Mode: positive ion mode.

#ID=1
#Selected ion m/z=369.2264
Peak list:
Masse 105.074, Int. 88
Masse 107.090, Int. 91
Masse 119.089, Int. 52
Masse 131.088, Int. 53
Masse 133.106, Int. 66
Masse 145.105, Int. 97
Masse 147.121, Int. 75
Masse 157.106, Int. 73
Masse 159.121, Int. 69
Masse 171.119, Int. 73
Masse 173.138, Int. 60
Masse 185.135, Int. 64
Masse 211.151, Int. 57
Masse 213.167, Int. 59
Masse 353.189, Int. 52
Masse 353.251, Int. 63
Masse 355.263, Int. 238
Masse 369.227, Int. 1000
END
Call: Ion formula C18H34NaO6+; adduct and structure open. Another ion of the same compound would help confirm this. Retention 4.8 min.

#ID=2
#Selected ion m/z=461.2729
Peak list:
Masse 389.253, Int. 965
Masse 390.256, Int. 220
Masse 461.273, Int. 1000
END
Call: Ion C21H42NaO9+, likely [M+Na]+ of C21H42O9; structure open. Retention 4.8 min.
Candidates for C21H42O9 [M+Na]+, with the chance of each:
  0.24 CC(O)COC(C)COC(C)COC(C)COC(C)COC(C)COCCC(=O)O
  0.11 CC(O)COC(C)COC(C)COC(C)COC(C)COC(C)COC(C)C(=O)O (in silico)
  0.65 not listed

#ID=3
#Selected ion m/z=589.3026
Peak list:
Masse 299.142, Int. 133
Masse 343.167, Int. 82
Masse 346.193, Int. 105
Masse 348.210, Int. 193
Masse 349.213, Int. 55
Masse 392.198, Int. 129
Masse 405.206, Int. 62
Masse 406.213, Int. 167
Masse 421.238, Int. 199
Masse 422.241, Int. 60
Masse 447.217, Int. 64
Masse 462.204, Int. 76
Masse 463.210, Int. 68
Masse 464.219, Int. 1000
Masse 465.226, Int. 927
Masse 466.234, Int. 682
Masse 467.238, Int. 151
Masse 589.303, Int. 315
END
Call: Ion C33H41N4O6+, likely [M+H]+ of C33H40N4O6; structure open. Likely class: Tetrapyrroles and derivatives. Retention 4.8 min.
Annotated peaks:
  589.303 precursor
  466.234 C26H32N3O5+
  465.226 C28H33O6+
  464.219 C26H30N3O5+
  463.210 C28H31O6+
  462.204 C26H28N3O5+
  447.217 C28H31O5+
  406.213 C24H28N3O3+
  392.198 C23H26N3O3+
  348.210 C22H26N3O+
  346.193 C22H24N3O+
  343.167 C19H23N2O4+
  299.142 C17H19N2O3+
Candidates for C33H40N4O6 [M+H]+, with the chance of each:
  0.13 CC=C1C(=CC2=NC(=Cc3[nH]c(CC4NC(=O)C(CC)=C4C)c(C)c3CCC(=O)O)C(CCC(=O)O)=C2C)NC(=O)C1C (in silico)
  0.87 not listed

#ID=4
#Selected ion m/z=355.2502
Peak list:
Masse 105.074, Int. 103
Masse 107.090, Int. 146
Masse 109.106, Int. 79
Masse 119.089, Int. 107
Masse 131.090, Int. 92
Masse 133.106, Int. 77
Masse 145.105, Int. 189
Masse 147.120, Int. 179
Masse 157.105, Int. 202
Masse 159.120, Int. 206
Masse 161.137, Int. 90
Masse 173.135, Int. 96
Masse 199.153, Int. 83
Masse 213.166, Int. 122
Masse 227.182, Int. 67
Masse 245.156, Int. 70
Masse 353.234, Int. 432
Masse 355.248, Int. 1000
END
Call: Best ion formula, uncertain: C20H35O5+. Retention 4.9 min.

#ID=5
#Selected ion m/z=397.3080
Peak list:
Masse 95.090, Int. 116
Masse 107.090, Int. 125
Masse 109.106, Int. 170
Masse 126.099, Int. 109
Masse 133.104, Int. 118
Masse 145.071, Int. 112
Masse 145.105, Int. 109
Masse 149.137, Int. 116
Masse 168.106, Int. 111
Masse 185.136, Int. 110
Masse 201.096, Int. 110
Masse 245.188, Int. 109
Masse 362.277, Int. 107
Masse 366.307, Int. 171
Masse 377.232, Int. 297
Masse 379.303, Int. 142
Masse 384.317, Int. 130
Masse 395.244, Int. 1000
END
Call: Best ion formula, uncertain: C27H41O2+. A better scan would help confirm this. Some main peaks are unassigned, so the spectrum may be mixed. Retention 4.7 min.

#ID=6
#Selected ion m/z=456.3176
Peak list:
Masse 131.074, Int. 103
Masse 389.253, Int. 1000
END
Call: Best ion formula, uncertain: C21H46NO9+. A better scan would help confirm this. Retention 4.8 min.

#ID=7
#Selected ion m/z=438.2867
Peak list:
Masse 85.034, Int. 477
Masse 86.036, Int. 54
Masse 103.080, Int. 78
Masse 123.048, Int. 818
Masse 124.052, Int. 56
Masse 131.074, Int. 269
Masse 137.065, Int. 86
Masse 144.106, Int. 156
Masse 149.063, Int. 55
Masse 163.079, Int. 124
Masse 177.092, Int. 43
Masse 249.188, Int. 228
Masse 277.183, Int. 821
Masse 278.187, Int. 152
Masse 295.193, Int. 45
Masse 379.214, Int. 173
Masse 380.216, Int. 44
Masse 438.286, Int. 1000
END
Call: Best ion formula, uncertain: C24H40NO6+. A better scan would help confirm this. Retention 4.8 min.

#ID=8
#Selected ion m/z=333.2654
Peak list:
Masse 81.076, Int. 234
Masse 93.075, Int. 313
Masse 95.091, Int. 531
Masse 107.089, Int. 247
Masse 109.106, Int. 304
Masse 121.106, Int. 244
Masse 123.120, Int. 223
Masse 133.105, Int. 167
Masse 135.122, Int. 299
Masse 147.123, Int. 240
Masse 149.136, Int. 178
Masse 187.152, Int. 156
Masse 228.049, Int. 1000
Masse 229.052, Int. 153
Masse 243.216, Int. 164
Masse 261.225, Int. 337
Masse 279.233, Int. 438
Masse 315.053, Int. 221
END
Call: Ion formula C18H37O5+; adduct and structure open. A better scan would help confirm this. Some main peaks are unassigned, so the spectrum may be mixed. Retention 4.9 min.

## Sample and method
Species: Mus musculus
Acquired on: impact
Treatment: Trypanosoma cruzi infection (CL+Luc)
Material: feces
Extract: 50% methanol
Infection phase: post
Method: LC-MS C18 positive ESI, maXis Impact
Health: Chagas disease (infected)
Latitude and longitude as deposited: 32.84 N, 117.26 W
Time: day 49 post-infection
Repository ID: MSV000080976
